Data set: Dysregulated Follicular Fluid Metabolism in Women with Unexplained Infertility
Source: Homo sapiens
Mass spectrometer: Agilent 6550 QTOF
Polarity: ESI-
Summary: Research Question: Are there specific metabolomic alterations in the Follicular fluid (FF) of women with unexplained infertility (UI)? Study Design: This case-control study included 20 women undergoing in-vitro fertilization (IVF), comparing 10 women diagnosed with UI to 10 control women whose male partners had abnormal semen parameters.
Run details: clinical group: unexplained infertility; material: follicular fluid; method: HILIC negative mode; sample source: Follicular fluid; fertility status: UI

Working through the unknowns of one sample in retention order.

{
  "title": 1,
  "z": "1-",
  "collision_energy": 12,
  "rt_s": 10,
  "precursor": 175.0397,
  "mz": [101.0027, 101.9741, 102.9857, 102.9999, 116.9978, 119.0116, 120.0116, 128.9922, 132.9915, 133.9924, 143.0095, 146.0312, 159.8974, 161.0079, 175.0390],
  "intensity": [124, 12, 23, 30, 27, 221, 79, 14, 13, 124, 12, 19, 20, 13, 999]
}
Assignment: Composition C10H7O3-; not identified further. This scan alone may not settle the call.

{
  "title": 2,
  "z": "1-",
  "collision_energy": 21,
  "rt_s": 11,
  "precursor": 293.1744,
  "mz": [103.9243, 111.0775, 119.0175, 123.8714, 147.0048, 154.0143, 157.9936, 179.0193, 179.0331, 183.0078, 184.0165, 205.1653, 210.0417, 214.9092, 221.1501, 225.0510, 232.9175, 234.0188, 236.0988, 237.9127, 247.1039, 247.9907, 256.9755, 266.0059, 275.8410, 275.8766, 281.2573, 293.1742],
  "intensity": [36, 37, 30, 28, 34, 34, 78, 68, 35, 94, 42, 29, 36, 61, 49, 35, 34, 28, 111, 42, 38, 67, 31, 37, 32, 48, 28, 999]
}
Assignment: Ion formula probably C17H25O4-. This scan alone may not settle the call.

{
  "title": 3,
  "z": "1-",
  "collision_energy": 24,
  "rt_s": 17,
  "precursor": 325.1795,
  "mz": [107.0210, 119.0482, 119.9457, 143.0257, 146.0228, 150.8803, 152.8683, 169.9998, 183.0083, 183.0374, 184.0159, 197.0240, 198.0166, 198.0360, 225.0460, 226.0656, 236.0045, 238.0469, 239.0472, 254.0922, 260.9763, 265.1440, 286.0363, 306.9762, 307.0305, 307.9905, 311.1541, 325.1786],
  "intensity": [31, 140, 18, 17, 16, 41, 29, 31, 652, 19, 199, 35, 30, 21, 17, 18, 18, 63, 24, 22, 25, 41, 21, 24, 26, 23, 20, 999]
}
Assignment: Candidate ion formulas, none certain: C21H25O3- (score 0.52, explains 35%). The first would be C21H26O3 as [M-H]-.

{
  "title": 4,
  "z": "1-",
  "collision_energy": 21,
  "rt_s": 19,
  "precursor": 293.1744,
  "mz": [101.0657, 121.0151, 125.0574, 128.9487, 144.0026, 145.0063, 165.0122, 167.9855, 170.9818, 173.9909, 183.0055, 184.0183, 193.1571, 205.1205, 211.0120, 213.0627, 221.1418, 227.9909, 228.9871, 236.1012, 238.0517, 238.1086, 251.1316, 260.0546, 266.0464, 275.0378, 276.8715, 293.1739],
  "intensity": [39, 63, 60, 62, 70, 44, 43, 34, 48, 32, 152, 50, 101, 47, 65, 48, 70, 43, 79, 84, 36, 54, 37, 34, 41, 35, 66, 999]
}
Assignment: Ion formula probably C17H25O4-.

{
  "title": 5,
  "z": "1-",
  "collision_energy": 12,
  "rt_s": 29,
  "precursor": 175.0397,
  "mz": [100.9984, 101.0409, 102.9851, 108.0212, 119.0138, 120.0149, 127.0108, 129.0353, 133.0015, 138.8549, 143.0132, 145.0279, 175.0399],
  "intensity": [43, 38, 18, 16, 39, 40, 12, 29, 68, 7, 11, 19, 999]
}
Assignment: Ion formula probably C10H7O3-. This scan alone may not settle the call.

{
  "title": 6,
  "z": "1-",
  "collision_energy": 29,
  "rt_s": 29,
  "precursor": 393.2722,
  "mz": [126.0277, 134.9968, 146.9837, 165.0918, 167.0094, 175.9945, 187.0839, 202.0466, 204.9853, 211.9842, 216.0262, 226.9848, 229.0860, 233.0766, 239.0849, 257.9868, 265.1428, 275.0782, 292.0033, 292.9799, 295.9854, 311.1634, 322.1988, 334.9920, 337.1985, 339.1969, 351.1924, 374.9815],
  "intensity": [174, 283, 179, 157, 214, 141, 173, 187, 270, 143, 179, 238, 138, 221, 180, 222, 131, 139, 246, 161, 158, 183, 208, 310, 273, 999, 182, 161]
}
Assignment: No annotation.

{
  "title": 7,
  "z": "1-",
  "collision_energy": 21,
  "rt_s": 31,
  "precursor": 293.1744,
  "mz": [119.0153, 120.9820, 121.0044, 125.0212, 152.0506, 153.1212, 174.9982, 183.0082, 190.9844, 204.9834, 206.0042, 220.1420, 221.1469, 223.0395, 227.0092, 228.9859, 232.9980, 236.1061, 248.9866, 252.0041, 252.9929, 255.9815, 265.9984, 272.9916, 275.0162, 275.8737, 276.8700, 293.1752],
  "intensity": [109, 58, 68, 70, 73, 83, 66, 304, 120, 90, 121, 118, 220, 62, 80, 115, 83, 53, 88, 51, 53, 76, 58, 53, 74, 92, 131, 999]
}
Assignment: Ion formula probably C17H25O4-. Some main peaks are unassigned, so the spectrum may be mixed.

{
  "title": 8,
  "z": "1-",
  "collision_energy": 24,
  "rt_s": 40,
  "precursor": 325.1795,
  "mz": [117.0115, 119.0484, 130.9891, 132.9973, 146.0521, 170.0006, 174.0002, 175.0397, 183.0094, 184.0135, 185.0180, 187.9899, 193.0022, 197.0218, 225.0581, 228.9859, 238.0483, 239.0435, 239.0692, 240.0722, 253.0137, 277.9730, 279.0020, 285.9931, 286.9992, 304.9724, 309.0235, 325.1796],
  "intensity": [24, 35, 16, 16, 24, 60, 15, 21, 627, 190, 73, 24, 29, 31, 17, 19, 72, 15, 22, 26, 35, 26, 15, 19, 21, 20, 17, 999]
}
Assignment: Likely iron adduct ion: FeC12H33N2O4-. Estimated probability 0.54.
